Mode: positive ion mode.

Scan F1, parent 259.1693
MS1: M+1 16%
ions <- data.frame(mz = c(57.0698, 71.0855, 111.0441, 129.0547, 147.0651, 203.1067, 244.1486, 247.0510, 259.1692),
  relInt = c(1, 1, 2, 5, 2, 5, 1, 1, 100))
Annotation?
Precursor loses C4H8 to 203.1067. Formula: undetermined. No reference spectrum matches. Observed at 360 s. CE 23.

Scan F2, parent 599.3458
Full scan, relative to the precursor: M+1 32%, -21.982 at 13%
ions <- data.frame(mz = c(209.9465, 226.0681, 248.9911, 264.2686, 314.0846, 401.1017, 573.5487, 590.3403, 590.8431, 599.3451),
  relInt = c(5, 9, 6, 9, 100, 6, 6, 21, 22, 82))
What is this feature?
Tentative formulas, best first: C35H48N2NaO5+, score 0.34. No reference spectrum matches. Observed at 362 s. CE 23.

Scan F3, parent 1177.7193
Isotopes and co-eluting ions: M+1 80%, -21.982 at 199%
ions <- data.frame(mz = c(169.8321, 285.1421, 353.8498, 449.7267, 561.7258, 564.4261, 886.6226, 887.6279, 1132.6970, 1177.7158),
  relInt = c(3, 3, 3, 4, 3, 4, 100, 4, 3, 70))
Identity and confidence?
Tentatively GM3 d18:0/16:0, CCCCCCCCCCCCCCCC(=O)NC(COC1OC(CO)C(OC2OC(CO)C(O)C(OC3(C(=O)O)CC(O)C(NC(C)=O)C(C(O)C(O)CO)O3)C2O)C(O)C1O)C(O)CCCCCCCCCCCCCCC or a related isomer (C57H106N2O21, [M+Na]+). Class: Sphingolipids. Another ion of the same compound would help confirm this. Observed at 369 s. CE 23.

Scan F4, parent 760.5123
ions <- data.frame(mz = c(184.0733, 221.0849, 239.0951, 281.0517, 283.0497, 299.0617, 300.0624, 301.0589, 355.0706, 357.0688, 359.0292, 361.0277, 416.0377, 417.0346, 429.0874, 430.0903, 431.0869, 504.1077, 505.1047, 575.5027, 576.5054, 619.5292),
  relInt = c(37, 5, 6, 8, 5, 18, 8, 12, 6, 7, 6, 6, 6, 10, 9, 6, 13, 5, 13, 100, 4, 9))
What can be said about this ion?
Ion C40H75NO10P+, likely [M+H]+ of C40H74NO10P; structure open. Class: Glycerophospholipids. The spectrum may be mixed. Observed at 394 s. CE 23.
Annotated peaks: 619.5292 C39H71O5+ | 575.5027 C37H67O4+ | 184.0733 C5H15NO4P+

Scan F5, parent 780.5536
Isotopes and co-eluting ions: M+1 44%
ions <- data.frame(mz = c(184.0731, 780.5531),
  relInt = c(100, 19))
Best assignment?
Ion C44H79NO8P+, likely [M+H]+ of C44H78NO8P; structure open. Class: Glycerophospholipids. A better scan would help confirm this. Observed at 403 s. CE 23.
Annotated peaks: 780.5531 precursor | 184.0731 C5H15NO4P+

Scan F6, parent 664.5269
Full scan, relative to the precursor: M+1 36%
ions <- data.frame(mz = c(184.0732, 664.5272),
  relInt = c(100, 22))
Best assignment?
Probably PC O-28:0, C36H74NO7P, as [M+H]+. A better scan would help confirm this. Observed at 404 s. CE 23.
Annotated peaks: 664.5272 precursor | 184.0732 C5H15NO4P+

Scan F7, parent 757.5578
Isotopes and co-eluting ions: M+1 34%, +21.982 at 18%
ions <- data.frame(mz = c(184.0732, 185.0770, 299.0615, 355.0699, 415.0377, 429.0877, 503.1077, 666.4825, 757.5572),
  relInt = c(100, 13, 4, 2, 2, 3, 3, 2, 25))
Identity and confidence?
Probably PC 34:3, C42H78NO8P, as [M+H]+. The selected precursor is its M+1 isotope peak. Observed at 404 s. CE 23.

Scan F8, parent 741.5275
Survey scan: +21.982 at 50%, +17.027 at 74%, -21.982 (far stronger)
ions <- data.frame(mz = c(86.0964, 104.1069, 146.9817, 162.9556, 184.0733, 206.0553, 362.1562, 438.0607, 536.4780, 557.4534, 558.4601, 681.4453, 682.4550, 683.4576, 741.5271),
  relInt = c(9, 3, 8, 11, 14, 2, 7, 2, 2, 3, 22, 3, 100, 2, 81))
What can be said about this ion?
Precursor loses C3H9N to 682.4550. Formula: undetermined. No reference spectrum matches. Observed at 404 s. CE 23.

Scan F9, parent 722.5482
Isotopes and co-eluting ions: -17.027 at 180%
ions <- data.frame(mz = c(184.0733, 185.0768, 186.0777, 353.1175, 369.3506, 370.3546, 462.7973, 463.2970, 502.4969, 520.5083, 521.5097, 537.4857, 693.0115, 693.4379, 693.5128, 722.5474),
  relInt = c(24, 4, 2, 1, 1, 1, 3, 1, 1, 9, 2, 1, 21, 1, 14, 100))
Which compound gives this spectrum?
Ion formula probably C40H78NNaO6P+. Another ion of the same compound would help confirm this. Observed at 406 s. CE 23.

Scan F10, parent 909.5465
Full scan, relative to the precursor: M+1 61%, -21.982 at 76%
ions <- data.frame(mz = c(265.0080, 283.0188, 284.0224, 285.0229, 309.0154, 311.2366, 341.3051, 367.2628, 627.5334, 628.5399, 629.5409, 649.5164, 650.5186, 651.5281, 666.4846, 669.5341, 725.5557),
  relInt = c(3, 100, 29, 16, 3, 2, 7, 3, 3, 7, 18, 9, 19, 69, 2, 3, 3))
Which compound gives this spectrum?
A weak lead: PI 38:4, C47H83O13P, [M+Na]+. Observed at 407 s. CE 23.
Annotated peaks: 341.3051 C21H41O3+ | 283.0188 C6H13NaO9P+

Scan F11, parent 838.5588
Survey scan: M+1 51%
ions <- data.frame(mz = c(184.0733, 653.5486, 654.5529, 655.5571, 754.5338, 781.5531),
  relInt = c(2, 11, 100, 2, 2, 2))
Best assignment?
The ion is C46H81NO10P+. Observed at 428 s. CE 23.

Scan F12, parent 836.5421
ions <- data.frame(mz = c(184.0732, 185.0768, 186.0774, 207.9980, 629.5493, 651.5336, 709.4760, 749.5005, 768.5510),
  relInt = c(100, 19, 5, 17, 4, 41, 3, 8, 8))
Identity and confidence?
Ion C46H79NO10P+, likely [M+H]+ of C46H78NO10P; structure open. The spectrum may be mixed. Observed at 439 s. CE 23.
Annotated peaks: 629.5493 C41H73O4+ | 184.0732 C5H15NO4P+

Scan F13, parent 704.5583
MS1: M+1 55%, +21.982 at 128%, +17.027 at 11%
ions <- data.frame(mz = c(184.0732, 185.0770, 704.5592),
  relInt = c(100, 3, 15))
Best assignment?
Probably PC O-31:1, C39H78NO7P, as [M+H]+. Observed at 444 s. CE 23.
Annotated peaks: 704.5592 precursor | 184.0732 C5H15NO4P+

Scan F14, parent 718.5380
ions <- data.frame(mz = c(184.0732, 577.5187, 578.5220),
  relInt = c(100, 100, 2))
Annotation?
Ion formula probably C39H77NO8P+. Class: Glycerophospholipids. The spectrum may be mixed. Observed at 445 s. CE 23.
Annotated peaks: 577.5187 C37H69O4+ | 184.0732 C5H15NO4P+

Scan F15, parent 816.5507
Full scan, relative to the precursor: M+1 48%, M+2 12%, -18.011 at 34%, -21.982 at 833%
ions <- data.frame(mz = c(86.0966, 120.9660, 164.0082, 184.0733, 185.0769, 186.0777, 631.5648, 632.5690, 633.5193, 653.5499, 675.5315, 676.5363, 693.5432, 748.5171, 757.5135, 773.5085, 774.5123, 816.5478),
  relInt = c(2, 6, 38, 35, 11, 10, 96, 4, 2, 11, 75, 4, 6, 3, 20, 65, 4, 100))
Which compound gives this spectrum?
Ion formula probably C45H80NNaO8P+. Class: Glycerophospholipids. Observed at 463 s. CE 23.
Annotated peaks: 816.5478 precursor | 773.5085 C43H75NaO8P+ (C2H5N lost) | 757.5135 C43H75NaO7P+ (C2H5NO lost) | 675.5315 C43H72NaO4+ | 653.5499 C43H73O4+ | 164.0082 C2H8NNaO4P+

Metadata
Organism: Homo sapiens
Instrument: Thermo Orbitrap Exploris 240
Preparation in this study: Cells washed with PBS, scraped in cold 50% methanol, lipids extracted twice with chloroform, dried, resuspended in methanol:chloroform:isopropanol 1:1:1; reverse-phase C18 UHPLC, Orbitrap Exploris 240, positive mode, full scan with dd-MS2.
Time: 24 hours post infection
Material: cultured fibroblast cells
Treatment: HCMV infection (TB40/E-GFP)
Strain: HFF-hTERT fibroblasts
Study: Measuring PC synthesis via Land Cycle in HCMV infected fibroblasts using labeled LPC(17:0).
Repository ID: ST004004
